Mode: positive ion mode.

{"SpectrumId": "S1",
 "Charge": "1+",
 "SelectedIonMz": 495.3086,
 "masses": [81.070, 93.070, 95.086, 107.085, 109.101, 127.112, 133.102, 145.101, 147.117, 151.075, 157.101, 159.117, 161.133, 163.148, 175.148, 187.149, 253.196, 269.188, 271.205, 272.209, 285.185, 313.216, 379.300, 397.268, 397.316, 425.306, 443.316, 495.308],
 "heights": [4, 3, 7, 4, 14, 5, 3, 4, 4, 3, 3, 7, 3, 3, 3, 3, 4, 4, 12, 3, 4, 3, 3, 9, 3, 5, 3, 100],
 "ion": ["C6H9+", "C7H9+", "C7H11+", "C8H11+", "C8H13+", "C8H15O+", "C10H13+", "C11H13+", "C11H15+", "C9H11O2+", "C12H13+", "C12H15+", "C12H17+", "C12H19+", "C13H19+", "C14H19+", "C19H25+", "", "C19H27O+", "", "C19H25O2+", "", "C27H39O+", "", "", "C28H41O3+", "C28H43O4+", "C29H44NaO5+ (precursor)"]}
-> Best ion formula, uncertain: C29H44NaO5+. RT = 4.3 min

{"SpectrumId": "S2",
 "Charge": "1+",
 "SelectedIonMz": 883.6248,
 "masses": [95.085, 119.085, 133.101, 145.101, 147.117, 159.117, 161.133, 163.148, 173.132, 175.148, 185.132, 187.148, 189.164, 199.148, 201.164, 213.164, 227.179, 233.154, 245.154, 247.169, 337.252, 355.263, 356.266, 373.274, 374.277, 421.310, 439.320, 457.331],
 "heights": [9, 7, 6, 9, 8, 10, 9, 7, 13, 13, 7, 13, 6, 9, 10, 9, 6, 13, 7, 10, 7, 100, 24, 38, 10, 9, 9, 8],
 "ion": ["C7H11+", "C9H11+", "C10H13+", "C11H13+", "C11H15+", "C12H15+", "C12H17+", "C12H19+", "C13H17+", "C13H19+", "C14H17+", "C14H19+", "C14H21+", "C15H19+", "C15H21+", "C16H21+", "C17H23+", "C15H21O2+", "C16H21O2+", "C16H23O2+", "C24H33O+", "C24H35O2+", "", "C24H37O3+", "", "C29H41O2+", "C29H43O3+", "C29H45O4+"]}
-> A weak lead: CAR 17:2;O2, C24H43NO6, [2M+H]+. This ion alone may not settle the call. RT = 4.3 min

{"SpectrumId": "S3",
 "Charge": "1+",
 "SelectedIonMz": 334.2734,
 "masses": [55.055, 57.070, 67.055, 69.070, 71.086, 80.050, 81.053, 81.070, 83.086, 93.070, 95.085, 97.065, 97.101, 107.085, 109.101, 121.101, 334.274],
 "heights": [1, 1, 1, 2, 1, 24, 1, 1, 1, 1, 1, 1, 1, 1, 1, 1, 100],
 "ion": ["", "C4H9+", "", "C5H9+", "", "C5H6N+", "", "", "C6H11+", "", "C7H11+", "", "", "", "", "", "C21H36NO2+ (precursor)"]}
-> [M]+ of C21H36NO2; probably 16-pyridin-1-ium-1-ylhexadecanoic acid, O=C(O)CCCCCCCCCCCCCCC[n+]1ccccc1 or a near isomer. RT = 4.3 min.
Ranked candidates for C21H36NO2 [M]+: 16-pyridin-1-ium-1-ylhexadecanoic acid, O=C(O)CCCCCCCCCCCCCCC[n+]1ccccc1 (0.72) | other (0.28)

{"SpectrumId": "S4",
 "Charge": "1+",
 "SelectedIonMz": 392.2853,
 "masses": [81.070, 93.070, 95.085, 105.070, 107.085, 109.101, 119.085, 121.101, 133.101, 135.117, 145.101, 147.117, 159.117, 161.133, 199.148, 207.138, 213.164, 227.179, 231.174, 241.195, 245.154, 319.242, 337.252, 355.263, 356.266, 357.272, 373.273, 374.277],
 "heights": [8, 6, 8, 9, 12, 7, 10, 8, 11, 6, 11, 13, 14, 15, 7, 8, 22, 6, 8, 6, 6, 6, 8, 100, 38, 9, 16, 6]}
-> Best ion formula, uncertain: C24H39O4+. What was isolated is the M+1 isotope of that ion. RT = 4.3 min

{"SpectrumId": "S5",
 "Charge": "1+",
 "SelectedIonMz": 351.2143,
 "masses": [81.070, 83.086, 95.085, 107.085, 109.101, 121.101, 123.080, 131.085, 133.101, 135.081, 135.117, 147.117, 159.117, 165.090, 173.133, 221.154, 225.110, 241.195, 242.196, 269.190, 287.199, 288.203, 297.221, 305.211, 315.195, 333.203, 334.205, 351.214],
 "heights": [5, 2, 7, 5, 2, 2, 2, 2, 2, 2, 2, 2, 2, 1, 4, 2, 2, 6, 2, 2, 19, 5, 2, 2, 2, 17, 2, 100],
 "ion": ["C6H9+", "C6H11+", "C7H11+", "C8H11+", "C8H13+", "", "C8H11O+", "C10H11+", "C10H13+", "C9H11O+", "C10H15+", "C11H15+", "C12H15+", "", "C13H17+", "C14H21O2+", "", "C18H25+", "", "C19H25O+", "C19H27O2+", "", "", "C19H29O3+", "C20H27O3+", "", "", "C20H31O5+ (precursor)"]}
-> Best ion formula, uncertain: C20H31O5+. RT = 4.1 min

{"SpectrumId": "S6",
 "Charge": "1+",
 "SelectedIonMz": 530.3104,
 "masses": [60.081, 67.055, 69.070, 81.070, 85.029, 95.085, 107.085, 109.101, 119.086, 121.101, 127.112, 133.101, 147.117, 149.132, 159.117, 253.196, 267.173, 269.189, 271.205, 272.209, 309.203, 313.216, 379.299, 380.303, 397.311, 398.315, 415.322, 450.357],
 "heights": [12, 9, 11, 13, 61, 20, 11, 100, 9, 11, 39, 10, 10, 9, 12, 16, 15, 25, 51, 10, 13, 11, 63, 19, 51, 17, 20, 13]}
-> Tentative formulas, best first: C30H44NO7+ (score 0.55, explains 89%). If C30H44NO7+: assigned ions: 415.322 C27H43O3+, 397.311 C27H41O2+, 379.299 C27H39O+, 313.216 C21H29O2+, 271.205 C19H27O+, 269.189 C19H25O+, 267.173 C19H23O+, 253.196 C19H25+, 159.117 C12H15+, 149.132 C11H17+, 147.117 C11H15+, 133.101 C10H13+, 127.112 C8H15O+, 119.086 C9H11+, 109.101 C8H13+, 107.085 C8H11+, 95.085 C7H11+, 85.029 C4H5O2+, 81.070 C6H9+, 69.070 C5H9+, 67.055 C5H7+, 60.081 C3H10N+. RT = 4.3 min

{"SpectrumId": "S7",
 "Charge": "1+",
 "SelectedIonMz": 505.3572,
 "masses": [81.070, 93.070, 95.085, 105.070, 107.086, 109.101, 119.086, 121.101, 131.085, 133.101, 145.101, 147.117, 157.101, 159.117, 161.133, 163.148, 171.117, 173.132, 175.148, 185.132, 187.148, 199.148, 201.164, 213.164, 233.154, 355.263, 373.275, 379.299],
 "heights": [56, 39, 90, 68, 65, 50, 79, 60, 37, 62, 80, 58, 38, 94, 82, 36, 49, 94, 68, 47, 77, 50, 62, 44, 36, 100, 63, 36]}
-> Small ions: 173.132 C13H17+, 171.117 C13H15+, 163.148 C12H19+, 161.133 C12H17+, 159.117 C12H15+, 157.101 C12H13+, 147.117 C11H15+, 145.101 C11H13+, 133.101 C10H13+, 131.085 C10H11+, 119.086 C9H11+, 109.101 C8H13+, 107.086 C8H11+, 105.070 C8H9+, 95.085 C7H11+, 93.070 C7H9+, 81.070 C6H9+. RT = 4.1 min

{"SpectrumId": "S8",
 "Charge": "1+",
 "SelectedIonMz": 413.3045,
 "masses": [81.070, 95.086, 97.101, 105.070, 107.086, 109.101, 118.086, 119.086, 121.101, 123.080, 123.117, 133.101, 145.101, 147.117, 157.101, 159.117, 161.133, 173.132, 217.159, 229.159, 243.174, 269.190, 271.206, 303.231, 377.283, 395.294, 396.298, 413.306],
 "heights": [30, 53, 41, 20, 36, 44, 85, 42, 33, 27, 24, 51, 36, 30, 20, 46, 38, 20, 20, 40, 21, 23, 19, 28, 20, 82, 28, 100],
 "ion": ["C6H9+", "C7H11+", "C7H13+", "C8H9+", "C8H11+", "C8H13+", "", "C9H11+", "", "C8H11O+", "C9H15+", "C10H13+", "C11H13+", "C11H15+", "C12H13+", "C12H15+", "C12H17+", "C13H17+", "C15H21O+", "C16H21O+", "C17H23O+", "C19H25O+", "C19H27O+", "C20H31O2+", "C27H37O+", "C27H39O2+", "", "C27H41O3+ (precursor)"]}
-> The ion is C27H41O3+. Likely class: Steroids and steroid derivatives. RT = 4.2 min.
Ranked candidates for C27H40O3 [M+H]+: Calcipotriol, C=C1C(=CC=C2CCCC3(C)C2CCC3C(C)C=CC(O)C2CC2)CC(O)CC1O (0.10) | other (0.90)

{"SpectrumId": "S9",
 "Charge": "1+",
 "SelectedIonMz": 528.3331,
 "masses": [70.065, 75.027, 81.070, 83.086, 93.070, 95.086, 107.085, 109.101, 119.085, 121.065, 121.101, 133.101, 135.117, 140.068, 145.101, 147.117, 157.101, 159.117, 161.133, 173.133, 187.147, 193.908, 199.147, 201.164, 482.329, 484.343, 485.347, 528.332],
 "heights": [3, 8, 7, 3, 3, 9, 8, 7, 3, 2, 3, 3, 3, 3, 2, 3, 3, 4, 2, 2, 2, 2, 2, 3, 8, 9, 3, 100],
 "ion": ["C4H8N+", "", "C6H9+", "C6H11+", "C7H9+", "C7H11+", "C8H11+", "C8H13+", "C9H11+", "C8H9O+", "", "C10H13+", "C10H15+", "", "C11H13+", "C11H15+", "C12H13+", "C12H15+", "C12H17+", "C13H17+", "", "", "C15H19+", "C15H21+", "C30H44NO4+", "C30H46NO4+", "", "C31H46NO6+ (precursor)"]}
-> Ion C31H46NO6+, likely [M+H]+ of C31H45NO6; structure open. A better scan would help confirm this. RT = 4.2 min

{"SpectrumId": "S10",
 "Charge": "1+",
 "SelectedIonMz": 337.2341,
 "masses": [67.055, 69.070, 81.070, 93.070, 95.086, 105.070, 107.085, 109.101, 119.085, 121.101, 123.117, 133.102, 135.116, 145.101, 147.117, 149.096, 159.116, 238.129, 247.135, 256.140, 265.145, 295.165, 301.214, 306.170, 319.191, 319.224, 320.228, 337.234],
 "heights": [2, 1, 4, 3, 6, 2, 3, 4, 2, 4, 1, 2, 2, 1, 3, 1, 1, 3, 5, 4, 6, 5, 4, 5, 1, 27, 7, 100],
 "ion": ["C5H7+", "C5H9+", "C6H9+", "C7H9+", "C7H11+", "C8H9+", "C8H11+", "C8H13+", "C9H11+", "", "C9H15+", "C10H13+", "C10H15+", "C11H13+", "C11H15+", "C10H13O+", "C12H15+", "", "", "", "", "", "", "", "", "C18H32NaO3+", "", "C18H34NaO4+ (precursor)"]}
-> Ion C18H34NaO4+, likely [M+Na]+ of C18H34O4; structure open. RT = 4.2 min

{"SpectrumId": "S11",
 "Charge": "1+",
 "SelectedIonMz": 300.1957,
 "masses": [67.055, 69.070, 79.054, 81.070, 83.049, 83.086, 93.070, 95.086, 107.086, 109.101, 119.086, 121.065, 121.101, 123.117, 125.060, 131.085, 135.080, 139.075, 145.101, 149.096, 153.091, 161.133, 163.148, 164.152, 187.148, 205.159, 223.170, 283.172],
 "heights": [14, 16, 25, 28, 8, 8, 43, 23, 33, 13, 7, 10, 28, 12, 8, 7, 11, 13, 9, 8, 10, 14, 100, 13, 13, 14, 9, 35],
 "ion": ["C5H7+", "C5H9+", "C6H7+", "C6H9+", "C5H7O+", "C6H11+", "C7H9+", "C7H11+", "C8H11+", "C8H13+", "C9H11+", "C8H9O+", "", "C9H15+", "C7H9O2+", "C10H11+", "C9H11O+", "C8H11O2+", "C11H13+", "C10H13O+", "C9H13O2+", "C12H17+", "C12H19+", "", "C14H19+", "C14H21O+", "C14H23O2+", ""]}
-> Best ion formula, uncertain: C19H26NO2+. RT = 4.2 min

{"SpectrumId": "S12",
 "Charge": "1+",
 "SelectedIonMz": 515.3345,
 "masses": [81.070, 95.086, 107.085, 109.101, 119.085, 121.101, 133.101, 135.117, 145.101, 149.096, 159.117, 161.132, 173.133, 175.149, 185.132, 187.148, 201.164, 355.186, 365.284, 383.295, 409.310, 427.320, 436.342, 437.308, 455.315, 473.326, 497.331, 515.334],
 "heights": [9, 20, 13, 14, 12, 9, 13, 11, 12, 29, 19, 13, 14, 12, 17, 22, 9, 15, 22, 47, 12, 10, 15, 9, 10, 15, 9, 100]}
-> Mass differences fit C2H2O to 473.326, C2H4O2 to 455.315, C5H8O4 to 383.295. Small ions: 173.133 C13H17+, 161.132 C12H17+, 159.117 C12H15+, 145.101 C11H13+, 135.117 C10H15+, 133.101 C10H13+, 119.085 C9H11+, 109.101 C8H13+, 107.085 C8H11+, 95.086 C7H11+, 81.070 C6H9+. Tentative formulas, best first: C31H47O6+ (score 0.31, explains 91%); C29H48NaO6+ (score 0.09, explains 95%). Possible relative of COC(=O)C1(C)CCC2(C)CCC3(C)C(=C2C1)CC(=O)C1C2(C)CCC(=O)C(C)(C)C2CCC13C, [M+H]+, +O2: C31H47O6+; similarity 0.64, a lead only. RT = 4.2 min

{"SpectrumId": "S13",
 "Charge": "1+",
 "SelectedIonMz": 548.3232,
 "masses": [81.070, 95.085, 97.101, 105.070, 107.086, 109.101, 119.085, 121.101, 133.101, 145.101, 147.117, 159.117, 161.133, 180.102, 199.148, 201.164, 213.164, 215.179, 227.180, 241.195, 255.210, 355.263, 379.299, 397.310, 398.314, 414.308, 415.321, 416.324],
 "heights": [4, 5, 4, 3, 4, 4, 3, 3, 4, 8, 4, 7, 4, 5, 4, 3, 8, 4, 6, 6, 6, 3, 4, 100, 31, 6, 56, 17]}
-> Ion C27H50NO8S+, likely [M+NH4]+ of C27H46O8S; structure open. RT = 4.4 min

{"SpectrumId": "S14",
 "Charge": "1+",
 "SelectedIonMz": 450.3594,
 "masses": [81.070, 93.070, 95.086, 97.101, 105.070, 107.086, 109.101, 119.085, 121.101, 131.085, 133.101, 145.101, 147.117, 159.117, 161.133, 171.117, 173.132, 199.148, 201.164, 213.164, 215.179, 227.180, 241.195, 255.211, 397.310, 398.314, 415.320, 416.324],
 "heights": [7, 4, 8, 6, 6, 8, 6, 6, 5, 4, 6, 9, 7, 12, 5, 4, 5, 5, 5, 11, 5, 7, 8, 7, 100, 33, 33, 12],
 "ion": ["C6H9+", "C7H9+", "C7H11+", "C7H13+", "C8H9+", "C8H11+", "C8H13+", "C9H11+", "", "", "C10H13+", "C11H13+", "C11H15+", "C12H15+", "C12H17+", "C13H15+", "C13H17+", "C15H19+", "C15H21+", "C16H21+", "C16H23+", "C17H23+", "C18H25+", "", "C27H41O2+", "", "C27H43O3+", ""]}
-> Ion C27H48NO4+, likely [M+NH4]+ of C27H44O4; structure open. Likely class: Steroids and steroid derivatives. RT = 4.4 min.
Ranked candidates for C27H44O4 [M+NH4]+: 3beta,7alpha-Dihydroxy-5-cholestenoate, CC(CCCC(C)C1CCC2C3C(O)C=C4CC(O)CCC4(C)C3CCC12C)C(=O)O (0.17) | CC(CCCC(C)C1CCC2C3=CCC4CC(O)CCC4(C)C3CC(O)C21C)C(=O)O (in silico) (0.03) | other (0.80)

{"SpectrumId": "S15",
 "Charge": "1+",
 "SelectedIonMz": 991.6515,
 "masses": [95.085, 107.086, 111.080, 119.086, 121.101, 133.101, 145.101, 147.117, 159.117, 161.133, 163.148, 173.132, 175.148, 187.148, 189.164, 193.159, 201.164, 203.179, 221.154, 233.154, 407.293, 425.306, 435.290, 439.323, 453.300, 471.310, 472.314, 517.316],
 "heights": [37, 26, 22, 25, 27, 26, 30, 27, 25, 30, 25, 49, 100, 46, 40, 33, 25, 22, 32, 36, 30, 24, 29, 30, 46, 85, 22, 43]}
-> Small ions: 173.132 C13H17+, 163.148 C12H19+, 161.133 C12H17+, 159.117 C12H15+, 147.117 C11H15+, 145.101 C11H13+, 133.101 C10H13+, 119.086 C9H11+, 107.086 C8H11+, 95.085 C7H11+. RT = 4.4 min

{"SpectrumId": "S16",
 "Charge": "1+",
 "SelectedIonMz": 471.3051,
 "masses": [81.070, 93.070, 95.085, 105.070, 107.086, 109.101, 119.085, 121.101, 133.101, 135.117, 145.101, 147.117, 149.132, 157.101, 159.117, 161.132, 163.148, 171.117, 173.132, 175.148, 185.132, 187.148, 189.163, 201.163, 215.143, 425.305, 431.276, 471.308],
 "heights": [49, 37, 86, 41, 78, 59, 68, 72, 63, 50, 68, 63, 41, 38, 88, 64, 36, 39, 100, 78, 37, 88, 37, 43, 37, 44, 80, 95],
 "ion": ["C6H9+", "C7H9+", "C7H11+", "C8H9+", "C8H11+", "C8H13+", "C9H11+", "", "C10H13+", "C10H15+", "C11H13+", "C11H15+", "C11H17+", "C12H13+", "C12H15+", "C12H17+", "C12H19+", "C13H15+", "C13H17+", "C13H19+", "C14H17+", "C14H19+", "C14H21+", "C15H21+", "C15H19O+", "C26H42NaO3+", "", "C27H44NaO5+ (precursor)"]}
-> Ion C27H44NaO5+, likely [M+Na]+ of C27H44O5; structure open. Likely class: Steroids and steroid derivatives. This ion alone may not settle the call. RT = 4.3 min

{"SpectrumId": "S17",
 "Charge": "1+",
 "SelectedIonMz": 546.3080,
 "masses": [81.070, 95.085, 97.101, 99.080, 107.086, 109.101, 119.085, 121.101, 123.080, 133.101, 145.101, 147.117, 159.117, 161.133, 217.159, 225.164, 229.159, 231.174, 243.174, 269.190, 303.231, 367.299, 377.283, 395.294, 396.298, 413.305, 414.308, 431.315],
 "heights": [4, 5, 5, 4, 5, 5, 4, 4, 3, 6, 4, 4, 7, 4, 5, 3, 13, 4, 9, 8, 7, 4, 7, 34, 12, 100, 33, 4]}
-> Best ion formula, uncertain: C27H48NO8S+. RT = 4.2 min

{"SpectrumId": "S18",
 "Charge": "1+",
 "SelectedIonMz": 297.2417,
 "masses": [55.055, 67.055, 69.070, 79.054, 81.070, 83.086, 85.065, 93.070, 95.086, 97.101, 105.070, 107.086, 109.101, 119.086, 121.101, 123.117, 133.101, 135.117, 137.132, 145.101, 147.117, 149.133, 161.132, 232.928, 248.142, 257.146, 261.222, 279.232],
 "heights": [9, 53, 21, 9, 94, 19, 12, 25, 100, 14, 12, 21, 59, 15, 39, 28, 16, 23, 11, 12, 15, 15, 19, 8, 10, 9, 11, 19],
 "ion": ["C4H7+", "C5H7+", "C5H9+", "C6H7+", "C6H9+", "C6H11+", "C5H9O+", "C7H9+", "C7H11+", "C7H13+", "C8H9+", "C8H11+", "C8H13+", "C9H11+", "", "C9H15+", "C10H13+", "C10H15+", "C10H17+", "C11H13+", "C11H15+", "C11H17+", "C12H17+", "", "", "", "C18H29O+", "C18H31O2+"]}
-> A weak lead: FA 18:1;O2, C18H34O4, [M+H-H2O]+. RT = 4.2 min

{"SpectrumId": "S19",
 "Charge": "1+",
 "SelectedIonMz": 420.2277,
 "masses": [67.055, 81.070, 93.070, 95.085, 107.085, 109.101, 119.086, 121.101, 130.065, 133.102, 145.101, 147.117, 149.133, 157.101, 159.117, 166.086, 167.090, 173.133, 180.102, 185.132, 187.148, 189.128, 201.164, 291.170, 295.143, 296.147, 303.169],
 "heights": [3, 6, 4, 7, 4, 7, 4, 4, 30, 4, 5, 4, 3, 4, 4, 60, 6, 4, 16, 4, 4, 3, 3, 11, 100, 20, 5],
 "ion": ["", "C6H9+", "C7H9+", "C7H11+", "C8H11+", "C8H13+", "C9H11+", "", "C9H8N+", "", "C11H13+", "C11H15+", "", "", "C12H15+", "C9H12NO2+", "", "", "C10H14NO2+", "C14H17+", "C14H19+", "", "", "C16H23N2O3+", "C18H19N2O2+", "", "C17H23N2O3+"]}
-> Ion C25H30N3O3+, likely [M+H]+ of C25H29N3O3; structure open. RT = 4.2 min

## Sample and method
Organism: Mus musculus
Mass spectrometer: Q Exactive
Preparation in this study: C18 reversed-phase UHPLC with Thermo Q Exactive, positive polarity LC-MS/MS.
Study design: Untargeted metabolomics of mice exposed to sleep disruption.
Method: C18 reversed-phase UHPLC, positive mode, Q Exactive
Treatment: sleep disruption (group not specified)
Strain: C57BL/6N
Title: ONR MouseStudy
Tags: Sleep disruption
Repository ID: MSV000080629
